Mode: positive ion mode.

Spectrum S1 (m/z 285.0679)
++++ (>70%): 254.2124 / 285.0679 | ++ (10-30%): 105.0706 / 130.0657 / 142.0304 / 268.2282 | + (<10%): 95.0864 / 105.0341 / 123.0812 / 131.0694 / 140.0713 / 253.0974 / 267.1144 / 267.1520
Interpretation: Low-mass fragments fit 140.0713 C7H10NO2+, 130.0657 C9H8N+, 105.0706 C8H9+. tR 271 s.

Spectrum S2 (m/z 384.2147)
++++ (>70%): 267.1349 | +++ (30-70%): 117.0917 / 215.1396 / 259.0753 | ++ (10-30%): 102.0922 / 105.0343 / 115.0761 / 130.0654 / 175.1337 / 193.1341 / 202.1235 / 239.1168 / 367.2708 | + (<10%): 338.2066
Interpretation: Tentative composition C18H30N3O6+. tR 272 s.
Peak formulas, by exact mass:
102.0922 C5H12NO+
105.0343 C7H5O+
115.0761 C6H11O2+
117.0917 C6H13O2+
130.0654 C9H8N+
175.1337 C9H19O3+
193.1341 C11H17N2O+
202.1235 C13H16NO+
215.1396 C10H19N2O3+
239.1168 C12H17NO4+•
267.1349 C13H19N2O4+

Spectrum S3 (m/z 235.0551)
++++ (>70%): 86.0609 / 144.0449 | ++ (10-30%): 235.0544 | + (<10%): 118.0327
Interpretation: Ranked ion formulas (unconfirmed): C11H11N2O2S+ (score 0.56, explains 100%). Top candidate: [M+H]+ of C11H10N2O2S. tR 272 s.

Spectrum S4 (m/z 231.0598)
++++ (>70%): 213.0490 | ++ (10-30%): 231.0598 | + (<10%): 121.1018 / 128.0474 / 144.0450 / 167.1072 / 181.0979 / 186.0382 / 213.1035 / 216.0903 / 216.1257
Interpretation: C12H11N2OS+; most likely C12H10N2OS as [M+H]+. No structure assigned. tR 273 s.
Peak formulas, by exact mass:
144.0450 C9H6NO+
213.0490 C12H9N2S+
231.0598 precursor

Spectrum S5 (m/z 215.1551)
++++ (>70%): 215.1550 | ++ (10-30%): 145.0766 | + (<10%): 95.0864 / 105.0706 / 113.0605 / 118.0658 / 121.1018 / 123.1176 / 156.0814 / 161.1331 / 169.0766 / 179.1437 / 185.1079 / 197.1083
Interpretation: C14H19N2+; most likely C14H18N2 as [M+H]+. No structure assigned. tR 273 s.
Peak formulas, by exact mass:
95.0864 C7H11+
105.0706 C8H9+
118.0658 C8H8N+
121.1018 C9H13+
123.1176 C9H15+
145.0766 C9H9N2+
156.0814 C11H10N+
161.1331 C12H17+
185.1079 C12H13N2+
215.1550 precursor

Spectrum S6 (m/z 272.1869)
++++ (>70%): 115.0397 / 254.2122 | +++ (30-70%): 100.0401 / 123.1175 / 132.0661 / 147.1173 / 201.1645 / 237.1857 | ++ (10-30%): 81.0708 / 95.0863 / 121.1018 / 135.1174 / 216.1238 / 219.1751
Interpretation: Tentative composition C14H26NO4+. tR 275 s.
Peak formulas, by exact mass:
81.0708 C6H9+
95.0863 C7H11+
100.0401 C4H6NO2+
115.0397 C5H7O3+
121.1018 C9H13+
123.1175 C9H15+
132.0661 C5H10NO3+
135.1174 C10H15+
147.1173 C11H15+
216.1238 C10H18NO4+

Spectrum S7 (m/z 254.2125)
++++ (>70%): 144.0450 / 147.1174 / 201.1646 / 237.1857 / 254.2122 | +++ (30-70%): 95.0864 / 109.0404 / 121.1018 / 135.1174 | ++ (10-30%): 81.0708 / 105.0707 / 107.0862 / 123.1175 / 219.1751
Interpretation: Composition C15H28NO2+; not identified further. tR 275 s.
Peak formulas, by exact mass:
81.0708 C6H9+
95.0864 C7H11+
105.0707 C8H9+
107.0862 C8H11+
121.1018 C9H13+
123.1175 C9H15+
135.1174 C10H15+
201.1646 C15H21+
219.1751 C15H23O+
237.1857 C15H25O2+
254.2122 precursor

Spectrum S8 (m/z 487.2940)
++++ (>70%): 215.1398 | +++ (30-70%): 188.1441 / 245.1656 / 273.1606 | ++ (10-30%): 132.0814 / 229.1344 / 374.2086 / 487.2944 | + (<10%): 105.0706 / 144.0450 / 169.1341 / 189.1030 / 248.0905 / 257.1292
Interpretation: C26H39N4O5+; most likely C26H38N4O5 as [M+H]+. No structure assigned. tR 277 s.
Peak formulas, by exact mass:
105.0706 C8H9+
132.0814 C9H10N+
144.0450 C9H6NO+
169.1341 C9H17N2O+
188.1441 C13H18N+
215.1398 C10H19N2O3+
229.1344 C14H17N2O+
245.1656 C15H21N2O+
257.1292 C15H17N2O2+
273.1606 C16H21N2O2+
374.2086 C20H28N3O4+
487.2944 precursor

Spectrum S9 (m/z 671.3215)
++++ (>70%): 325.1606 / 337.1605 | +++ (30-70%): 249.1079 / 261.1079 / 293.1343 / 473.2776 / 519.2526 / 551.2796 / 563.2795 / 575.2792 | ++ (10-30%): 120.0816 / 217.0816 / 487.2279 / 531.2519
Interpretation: Low-mass fragments fit 120.0816 C8H10N+. tR 277 s.

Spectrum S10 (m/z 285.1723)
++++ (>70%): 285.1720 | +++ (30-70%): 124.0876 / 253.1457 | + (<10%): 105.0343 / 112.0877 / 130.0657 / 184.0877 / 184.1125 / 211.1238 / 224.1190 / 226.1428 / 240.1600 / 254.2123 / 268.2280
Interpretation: C16H21N4O+; most likely C16H20N4O as [M+H]+. No structure assigned. tR 277 s.
Peak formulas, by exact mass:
112.0877 C5H10N3+
124.0876 C6H10N3+
130.0657 C9H8N+
184.0877 C11H10N3+
211.1238 C14H15N2+
253.1457 C15H17N4+
285.1720 precursor

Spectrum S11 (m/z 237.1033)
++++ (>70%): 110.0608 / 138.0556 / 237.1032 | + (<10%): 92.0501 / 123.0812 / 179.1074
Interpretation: Tentative composition C15H13N2O+. tR 280 s.
Peak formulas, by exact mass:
110.0608 C6H8NO+
237.1032 precursor
Possible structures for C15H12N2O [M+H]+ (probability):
1H-indol-3-yl-(5-methyl-2-pyridinyl)methanone, Cc1ccc(C(=O)c2c[nH]c3ccccc23)nc1, p=0.11
other, p=0.89

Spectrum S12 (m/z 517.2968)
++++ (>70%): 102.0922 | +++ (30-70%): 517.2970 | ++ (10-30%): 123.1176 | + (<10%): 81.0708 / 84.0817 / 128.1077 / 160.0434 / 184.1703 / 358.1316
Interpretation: Low-mass fragments fit 128.1077 C7H14NO+, 123.1176 C9H15+, 102.0922 C5H12NO+, 84.0817 C5H10N+. Ranked ion formulas (unconfirmed): C25H45N2O7S+ (score 0.31, explains 95%). tR 280 s.

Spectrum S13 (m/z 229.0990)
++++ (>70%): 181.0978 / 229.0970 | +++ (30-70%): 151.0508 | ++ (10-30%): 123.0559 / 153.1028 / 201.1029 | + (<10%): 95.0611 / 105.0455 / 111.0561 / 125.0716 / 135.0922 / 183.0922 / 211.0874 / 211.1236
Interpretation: Precursor loses C6H6 to 151.0508. Ranked ion formulas (unconfirmed): C13H13N2O2+ (score 0.76, explains 95%). Under C13H13N2O2+: main product ions: 211.0874 C13H11N2O+, 201.1029 C12H13N2O+, 183.0922 C12H11N2+, 151.0508 C7H7N2O2+, 125.0716 C6H9N2O+, 123.0559 C6H7N2O+, 111.0561 C5H7N2O+, 105.0455 C6H5N2+. tR 281 s.

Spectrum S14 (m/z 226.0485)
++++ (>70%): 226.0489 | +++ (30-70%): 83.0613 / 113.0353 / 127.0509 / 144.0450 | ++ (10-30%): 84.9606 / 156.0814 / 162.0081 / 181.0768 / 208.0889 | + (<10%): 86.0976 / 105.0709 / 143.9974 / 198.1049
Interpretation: Low-mass fragments fit 127.0509 C5H7N2O2+, 113.0353 C4H5N2O2+, 83.0613 C4H7N2+. tR 282 s.

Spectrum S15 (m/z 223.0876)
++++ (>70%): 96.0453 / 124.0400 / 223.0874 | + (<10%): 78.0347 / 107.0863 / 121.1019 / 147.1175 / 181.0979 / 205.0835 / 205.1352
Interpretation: Tentative composition C14H11N2O+. Another ion of the same compound would help confirm this. tR 282 s.

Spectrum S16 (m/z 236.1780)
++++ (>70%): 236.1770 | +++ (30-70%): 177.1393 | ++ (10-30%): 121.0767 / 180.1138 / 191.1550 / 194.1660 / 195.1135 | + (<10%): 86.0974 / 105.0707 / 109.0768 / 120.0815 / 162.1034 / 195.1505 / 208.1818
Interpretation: Low-mass fragments fit 162.1034 C9H12N3+, 121.0767 C7H9N2+, 120.0815 C8H10N+, 109.0768 C6H9N2+, 105.0707 C8H9+, 86.0974 C5H12N+. tR 283 s.

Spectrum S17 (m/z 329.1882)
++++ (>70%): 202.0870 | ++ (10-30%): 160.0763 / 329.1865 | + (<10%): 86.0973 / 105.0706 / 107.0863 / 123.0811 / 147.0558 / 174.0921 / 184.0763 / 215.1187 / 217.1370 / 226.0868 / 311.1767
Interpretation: Tentative composition C19H25N2O3+. tR 284 s.
Peak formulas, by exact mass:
86.0973 C5H12N+
123.0811 C8H11O+
147.0558 C8H7N2O+
160.0763 C10H10NO+
184.0763 C12H10NO+
202.0870 C12H12NO2+
215.1187 C13H15N2O+
329.1865 precursor

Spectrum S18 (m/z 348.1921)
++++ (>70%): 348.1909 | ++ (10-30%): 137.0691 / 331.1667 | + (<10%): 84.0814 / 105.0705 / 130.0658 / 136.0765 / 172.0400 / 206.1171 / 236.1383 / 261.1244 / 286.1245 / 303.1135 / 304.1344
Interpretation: Precursor loses NH3 to 331.1667. Ranked ion formulas (unconfirmed): C18H26N3O4+ (score 0.59, explains 73%). Top candidate: [M+H]+ of C18H25N3O4. Under C18H26N3O4+: peaks explained: 331.1667 C18H23N2O4+, 261.1244 C14H17N2O3+, 172.0400 C10H6NO2+, 136.0765 C8H10NO+, 130.0658 C9H8N+, 105.0705 C8H9+, 84.0814 C5H10N+. tR 284 s.

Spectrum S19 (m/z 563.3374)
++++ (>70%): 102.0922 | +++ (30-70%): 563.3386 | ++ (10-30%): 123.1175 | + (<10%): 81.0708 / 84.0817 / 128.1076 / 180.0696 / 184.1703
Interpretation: Low-mass fragments fit 123.1175 C9H15+, 102.0922 C5H12NO+, 84.0817 C5H10N+, 81.0708 C6H9+. tR 285 s.

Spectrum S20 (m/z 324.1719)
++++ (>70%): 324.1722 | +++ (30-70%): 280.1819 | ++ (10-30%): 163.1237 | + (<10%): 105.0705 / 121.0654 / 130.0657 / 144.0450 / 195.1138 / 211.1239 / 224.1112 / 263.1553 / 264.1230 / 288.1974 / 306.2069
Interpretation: C19H22N3O2+; most likely C19H21N3O2 as [M+H]+. No structure assigned. tR 285 s.
Peak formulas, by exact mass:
105.0705 C8H9+
121.0654 C8H9O+
130.0657 C9H8N+
144.0450 C9H6NO+
163.1237 C10H15N2+
195.1138 C10H15N2O2+
211.1239 C14H15N2+
263.1553 C18H19N2+
280.1819 C18H22N3+
324.1722 precursor

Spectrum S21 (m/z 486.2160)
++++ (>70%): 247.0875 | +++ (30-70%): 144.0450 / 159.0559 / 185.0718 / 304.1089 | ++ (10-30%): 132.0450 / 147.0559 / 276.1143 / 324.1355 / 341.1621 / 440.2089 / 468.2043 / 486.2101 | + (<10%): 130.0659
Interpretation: C27H28N5O4+; most likely C27H27N5O4 as [M+H]+. No structure assigned. tR 286 s.
Peak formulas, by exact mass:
130.0659 C9H8N+
132.0450 C8H6NO+
144.0450 C9H6NO+
147.0559 C8H7N2O+
159.0559 C9H7N2O+
185.0718 C11H9N2O+
247.0875 C16H11N2O+
276.1143 C17H14N3O+
304.1089 C18H14N3O2+
324.1355 C18H18N3O3+
341.1621 C18H21N4O3+
440.2089 C26H26N5O2+
468.2043 C27H26N5O3+

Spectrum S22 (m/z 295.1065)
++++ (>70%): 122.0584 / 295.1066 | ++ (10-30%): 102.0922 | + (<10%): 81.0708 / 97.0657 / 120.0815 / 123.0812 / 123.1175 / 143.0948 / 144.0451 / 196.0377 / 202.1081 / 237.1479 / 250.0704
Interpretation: Tentative composition C15H16N2NaO3+. tR 286 s.
Peak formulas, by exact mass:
81.0708 C6H9+
97.0657 C6H9O+
102.0922 C5H12NO+
120.0815 C8H10N+
122.0584 C5H9NNaO+
123.0812 C8H11O+
144.0451 C9H6NO+
196.0377 C10H7NNaO2+
295.1066 precursor

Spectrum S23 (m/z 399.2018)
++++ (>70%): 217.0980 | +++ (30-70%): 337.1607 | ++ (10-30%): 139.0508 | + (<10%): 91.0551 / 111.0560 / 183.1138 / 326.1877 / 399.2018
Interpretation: Low-mass fragments fit 139.0508 C6H7N2O2+, 111.0560 C5H7N2O+. tR 287 s.

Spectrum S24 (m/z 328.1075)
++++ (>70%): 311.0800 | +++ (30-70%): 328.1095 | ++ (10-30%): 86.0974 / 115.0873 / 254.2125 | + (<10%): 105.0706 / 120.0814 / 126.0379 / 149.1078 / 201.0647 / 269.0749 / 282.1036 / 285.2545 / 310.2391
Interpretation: Low-mass fragments fit 149.1078 C9H13N2+, 120.0814 C8H10N+, 115.0873 C5H11N2O+, 105.0706 C8H9+, 86.0974 C5H12N+. Ranked ion formulas (unconfirmed): C18H15N3NaO2+ (score 0.13, explains 61%). tR 287 s.

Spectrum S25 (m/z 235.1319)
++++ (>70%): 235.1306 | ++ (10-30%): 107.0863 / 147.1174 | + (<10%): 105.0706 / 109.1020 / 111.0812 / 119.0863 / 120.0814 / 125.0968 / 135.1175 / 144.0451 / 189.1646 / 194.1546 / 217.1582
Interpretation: Low-mass fragments fit 147.1174 C11H15+, 135.1175 C10H15+, 125.0968 C8H13O+, 119.0863 C9H11+, 111.0812 C7H11O+, 109.1020 C8H13+, 107.0863 C8H11+, 105.0706 C8H9+. tR 287 s.

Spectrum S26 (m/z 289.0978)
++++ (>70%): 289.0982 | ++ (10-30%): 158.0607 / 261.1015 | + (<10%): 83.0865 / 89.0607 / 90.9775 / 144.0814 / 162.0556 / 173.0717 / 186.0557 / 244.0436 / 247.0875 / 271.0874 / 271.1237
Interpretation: Tentative composition C18H13N2O2+. tR 287 s.

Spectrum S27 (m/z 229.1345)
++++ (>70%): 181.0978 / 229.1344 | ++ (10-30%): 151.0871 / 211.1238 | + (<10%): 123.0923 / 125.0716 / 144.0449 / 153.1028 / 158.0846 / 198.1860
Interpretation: Tentative composition C14H17N2O+. tR 288 s.

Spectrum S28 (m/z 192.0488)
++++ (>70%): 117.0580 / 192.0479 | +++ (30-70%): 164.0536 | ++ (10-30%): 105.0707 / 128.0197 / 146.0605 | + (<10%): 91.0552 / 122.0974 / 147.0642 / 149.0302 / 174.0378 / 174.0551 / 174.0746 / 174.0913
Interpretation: C10H10NOS+; most likely C10H9NOS as [M+H]+. No structure assigned. Likely class: Indoles and derivatives. tR 289 s.
Peak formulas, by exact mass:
91.0552 C7H7+
105.0707 C8H9+
117.0580 C8H7N+•
146.0605 C9H8NO+
164.0536 C9H10NS+
174.0378 C10H8NS+
192.0479 precursor
Possible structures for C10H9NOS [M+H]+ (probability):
Brassicanal A, CSc1[nH]c2ccccc2c1C=O, p=0.19
5-methylsulfanyl-1H-indole-3-carbaldehyde, CSc1ccc2[nH]cc(C=O)c2c1, p=0.11
other, p=0.70

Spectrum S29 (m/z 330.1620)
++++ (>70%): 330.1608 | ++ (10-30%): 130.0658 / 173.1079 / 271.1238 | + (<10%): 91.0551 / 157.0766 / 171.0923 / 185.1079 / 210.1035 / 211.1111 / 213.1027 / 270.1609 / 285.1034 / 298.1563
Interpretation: Precursor loses C2H7N to 285.1034. Low-mass fragments fit 171.0923 C11H11N2+, 157.0766 C10H9N2+, 130.0658 C9H8N+, 91.0551 C7H7+. Ranked ion formulas (unconfirmed): C21H20N3O+ (score 0.31, explains 88%). tR 289 s.

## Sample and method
Organisms in the study include: Epicoccum, Bacillus
Instrument: Q Exactive
Study design: Crude extracts of fungal and bacterial strains isolated from citrus trees under high citrus greening (HLB) pressure were profiled by LC-MS. All strains inhibited Liberibacter crescens in vitro. The design has no replicated comparison groups.
Preparation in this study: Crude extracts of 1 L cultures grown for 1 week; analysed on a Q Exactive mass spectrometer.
Material: crude extract of culture
Time: 1 week
Study: Florida Citrus Strains crude extracts - 02212020
Keywords: citrus
